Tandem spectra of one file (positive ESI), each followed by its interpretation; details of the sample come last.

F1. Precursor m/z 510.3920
86.0973 10
104.1074 72 C5H14NO+
105.1113 5
112.1263 6
124.9992 24 C2H6O4P+
132.1058 5
166.0611 15
184.0726 100 C5H15NO4P+
185.0760 11
190.1255 6
255.1762 5
360.7338 5
508.3326 9
510.3927 46 C26H57NO6P+ precursor
What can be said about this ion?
C26H57NO6P+; most likely C26H56NO6P as [M+H]+. No structure assigned. A better scan would help confirm this. (p = 0.77). Elutes at 450 s.

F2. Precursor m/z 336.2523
58.0659 3
86.0602 100 C4H8NO+
87.0632 5
97.0672 3
149.0195 3
149.1306 5
161.0939 4
196.1323 32 C11H18NO2+
197.1351 8
224.0526 3
224.1271 21 C12H18NO3+
225.1311 3
233.1906 3
308.2604 5
What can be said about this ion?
C20H34NO3+; most likely C20H33NO3 as [M+H]+. No structure assigned. A better scan would help confirm this. (p = 0.75). Elutes at 423 s.

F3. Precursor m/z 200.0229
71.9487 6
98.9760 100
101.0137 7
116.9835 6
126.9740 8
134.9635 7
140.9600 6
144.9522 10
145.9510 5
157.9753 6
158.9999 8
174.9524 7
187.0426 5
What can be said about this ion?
Likely inorganic or metal-containing ion. (p = 0.80). Elutes at 411 s.

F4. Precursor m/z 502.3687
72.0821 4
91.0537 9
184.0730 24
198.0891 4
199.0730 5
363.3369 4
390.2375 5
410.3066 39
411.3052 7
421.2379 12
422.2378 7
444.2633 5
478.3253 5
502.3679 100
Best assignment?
Neutral losses: C3H9NO2 to 411.3052. Low-mass fragments fit 91.0537 C7H7+. Possible markers: 91.0537 (benzyl or tropylium). No confident formula. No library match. Elutes at 411 s.

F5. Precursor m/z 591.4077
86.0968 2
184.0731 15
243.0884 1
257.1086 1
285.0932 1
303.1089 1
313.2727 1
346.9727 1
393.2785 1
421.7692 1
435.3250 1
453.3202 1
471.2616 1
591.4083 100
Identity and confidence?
Low-mass fragments fit 86.0968 C5H12N+. No confident formula. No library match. Elutes at 419 s.

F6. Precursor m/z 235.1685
77.0394 6 C6H5+
98.9737 8
110.0705 5
118.0643 6
132.0444 6
135.0460 9
135.0826 6
136.0506 6
160.0418 6
163.0775 6
167.0376 6
179.1071 100 C11H15O2+ (loss of C4H8)
180.1078 12
235.1692 88 C15H23O2+ precursor
Which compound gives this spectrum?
C15H23O2+; most likely C15H22O2 as [M+H]+. No structure assigned. A better scan would help confirm this. (p = 0.92). Elutes at 400 s.

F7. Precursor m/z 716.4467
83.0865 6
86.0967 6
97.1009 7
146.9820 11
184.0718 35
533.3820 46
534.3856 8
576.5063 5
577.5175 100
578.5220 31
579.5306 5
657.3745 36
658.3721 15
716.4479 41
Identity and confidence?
Best ion formula, uncertain: C35H68NNaO10P+. Elutes at 489 s.

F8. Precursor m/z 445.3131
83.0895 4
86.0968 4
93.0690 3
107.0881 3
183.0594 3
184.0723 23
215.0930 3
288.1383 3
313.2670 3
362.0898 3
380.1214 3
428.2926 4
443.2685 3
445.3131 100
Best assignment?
Low-mass fragments fit 93.0690 C7H9+, 86.0968 C5H12N+. No confident formula. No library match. Elutes at 398 s.

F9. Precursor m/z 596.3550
87.0440 7 C4H7O2+
104.1087 11
115.0382 7 C5H7O3+
155.0113 7
184.0736 25 C5H15NO4P+
189.0770 15 C11H11NO2+•
249.2543 9
267.2685 25 C18H35O+
337.2734 12 C21H37O3+
453.3481 11 C27H50O3P+
455.2876 8
455.3369 100 C26H47O6+
456.3417 58 C22H51NO6P+
457.3590 8
Best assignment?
Composition C28H55NO10P+; not identified further. Class: Glycerophospholipids. A better scan would help confirm this. (p = 0.96). Elutes at 447 s.

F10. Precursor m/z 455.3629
81.0706 11 C6H9+
130.0661 10
144.0804 33 C10H10N+
168.0789 28
184.0728 12
188.0710 11 C11H10NO2+
382.3478 37 C27H44N+ (loss of C2H3NO2)
383.3492 16
392.3338 15
393.3355 10
420.3277 9
438.3362 100 C29H44NO2+ (loss of NH3)
439.3420 26
440.3426 13
What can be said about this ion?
Best ion formula, uncertain: C29H47N2O2+. A better scan would help confirm this. (p = 0.74). Elutes at 487 s.

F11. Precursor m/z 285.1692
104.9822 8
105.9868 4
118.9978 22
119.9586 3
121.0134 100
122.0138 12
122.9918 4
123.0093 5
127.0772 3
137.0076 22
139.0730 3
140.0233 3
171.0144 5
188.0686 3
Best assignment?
Formula candidates: C15H25O5+, score 0.31. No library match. Elutes at 422 s.

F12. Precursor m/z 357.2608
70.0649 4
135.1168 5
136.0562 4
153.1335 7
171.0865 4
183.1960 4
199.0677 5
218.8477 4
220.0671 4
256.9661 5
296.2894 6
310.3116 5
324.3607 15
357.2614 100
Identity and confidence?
Low-mass fragments fit 171.0865 C6H11N4O2+, 135.1168 C10H15+, 70.0649 C4H8N+. Possible markers: 70.0649 (proline immonium). No confident formula. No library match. Elutes at 399 s.

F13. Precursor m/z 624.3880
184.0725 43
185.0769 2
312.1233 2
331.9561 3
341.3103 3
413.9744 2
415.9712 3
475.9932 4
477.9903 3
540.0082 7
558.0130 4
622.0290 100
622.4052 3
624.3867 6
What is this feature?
Best ion formula, uncertain: C30H59NO10P+. Much of the strong signal is not assigned to this ion. Elutes at 454 s.

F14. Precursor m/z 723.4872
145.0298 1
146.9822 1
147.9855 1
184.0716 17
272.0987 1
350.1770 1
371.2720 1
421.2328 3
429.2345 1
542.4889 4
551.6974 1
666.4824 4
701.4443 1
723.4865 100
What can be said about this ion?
No confident formula. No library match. Elutes at 412 s.

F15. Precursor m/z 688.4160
86.0967 7 C5H12N+
146.9817 24 C2H5NaO4P+
184.0735 40
227.1270 5 C12H19O4+
336.1186 5
373.1035 7
483.3654 8
505.3495 98
506.3517 30
546.3636 5
629.3445 100 C30H55NaO10P+ (loss of C3H9N)
630.3498 33
631.3527 15
688.4174 86 C33H64NNaO10P+ precursor
Annotation?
A weak lead: PC 25:1;O2, C33H64NO10P, [M+Na]+. (p = 0.64). Elutes at 442 s.

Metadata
Instrument: impact
Sample metadata: run type: medium control; medium: Cordwell artificial sputum medium; time: 72 h; setting: static 24-well plate, 37 C
Data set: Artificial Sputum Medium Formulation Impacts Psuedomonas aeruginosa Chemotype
